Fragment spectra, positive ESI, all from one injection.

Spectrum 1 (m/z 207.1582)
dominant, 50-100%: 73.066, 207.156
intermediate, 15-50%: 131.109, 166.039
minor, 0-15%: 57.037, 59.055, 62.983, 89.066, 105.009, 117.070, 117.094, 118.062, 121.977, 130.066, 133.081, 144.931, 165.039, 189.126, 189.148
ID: Low-mass fragments fit 73.066 C4H9O+. Tentative formulas, best first: C10H23O4+ 0.32. Retention 0.5 min.

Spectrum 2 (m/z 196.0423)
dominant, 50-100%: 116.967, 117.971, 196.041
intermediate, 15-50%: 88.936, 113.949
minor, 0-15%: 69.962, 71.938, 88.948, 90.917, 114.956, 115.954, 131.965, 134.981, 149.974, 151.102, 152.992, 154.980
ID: Reads as inorganic or metal-containing ion. Retention 1.1 min.

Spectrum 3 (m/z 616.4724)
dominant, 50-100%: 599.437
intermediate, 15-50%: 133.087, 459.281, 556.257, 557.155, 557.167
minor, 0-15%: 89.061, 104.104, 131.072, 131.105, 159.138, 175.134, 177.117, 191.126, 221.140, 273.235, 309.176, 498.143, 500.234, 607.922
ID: Low-mass fragments fit 133.087 C6H13O3+, 131.072 C6H11O3+. Retention 1.1 min.

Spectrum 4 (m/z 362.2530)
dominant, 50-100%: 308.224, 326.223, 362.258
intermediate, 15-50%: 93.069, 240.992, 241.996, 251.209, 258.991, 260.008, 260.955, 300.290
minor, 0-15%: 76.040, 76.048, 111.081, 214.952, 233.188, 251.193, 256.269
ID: Low-mass fragments fit 111.081 C7H11O+, 93.069 C7H9+, 76.040 C2H6NO2+. Retention 1.2 min.

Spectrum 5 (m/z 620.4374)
dominant, 50-100%: 620.439 [C32H62NO10+ precursor]
intermediate, 15-50%: 603.414 [C32H59O10+ (NH3 lost)]
minor, 0-15%: 89.061, 133.086 [C6H13O3+], 177.108, 233.194, 259.195 [C17H25NO+•], 277.217 [C18H29O2+], 360.220, 415.230, 427.336, 491.288 [C24H43O10+], 516.163, 523.421 [C28H59O8+ (C4H3NO2 lost)]
ID: Tentatively Igepal CA, CC(C)(C)CC(C)(C)c1ccc(OCCOCCOCCOCCOCCOCCOCCOCCOCCO)cc1 (C32H58O10, [M+NH4]+). Likely class: Benzene and substituted derivatives. Retention 1.2 min.
Possible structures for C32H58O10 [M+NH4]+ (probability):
  Igepal CA, CC(C)(C)CC(C)(C)c1ccc(OCCOCCOCCOCCOCCOCCOCCOCCOCCO)cc1: 0.67
  CCCCCCCCc1ccc(OCCOCCOCCOCCOCCOCCOCCOCCOCCO)cc1: 0.06
  not listed: 0.27

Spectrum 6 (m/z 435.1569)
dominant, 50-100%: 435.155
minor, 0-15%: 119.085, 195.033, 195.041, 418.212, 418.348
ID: Ion formula probably C24H28KO5+. This ion alone may not settle the call. Retention 1.3 min.

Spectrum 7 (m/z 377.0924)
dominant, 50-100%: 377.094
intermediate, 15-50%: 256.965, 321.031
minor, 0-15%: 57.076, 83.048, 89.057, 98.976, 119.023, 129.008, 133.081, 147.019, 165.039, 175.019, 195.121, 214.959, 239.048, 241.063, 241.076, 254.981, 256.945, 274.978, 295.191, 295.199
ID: Reads as iron adduct ion (FeC17H23NO5+). Retention 2.3 min.

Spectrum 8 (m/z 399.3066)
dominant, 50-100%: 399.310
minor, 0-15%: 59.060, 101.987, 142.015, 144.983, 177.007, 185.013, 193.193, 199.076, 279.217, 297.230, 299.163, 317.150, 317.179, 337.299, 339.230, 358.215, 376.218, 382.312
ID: The ion is C21H44NaO5+. This ion alone may not settle the call. Retention 2.4 min.

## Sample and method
Species: Homo sapiens
Study design: Serum from breast cancer patients was profiled by untargeted metabolomics and lipidomics before and after 3 months of aromatase inhibitor therapy. Half of the patients stopped treatment within 6 months because of arthralgia; the other half stayed on therapy for at least 24 months without significant arthralgia. The aim is to find the effects of therapy and profile changes linked to symptoms.
Clinical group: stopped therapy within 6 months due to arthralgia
Treatment: before aromatase inhibitor therapy
Method: positive mode
Material: serum
Time: baseline
Data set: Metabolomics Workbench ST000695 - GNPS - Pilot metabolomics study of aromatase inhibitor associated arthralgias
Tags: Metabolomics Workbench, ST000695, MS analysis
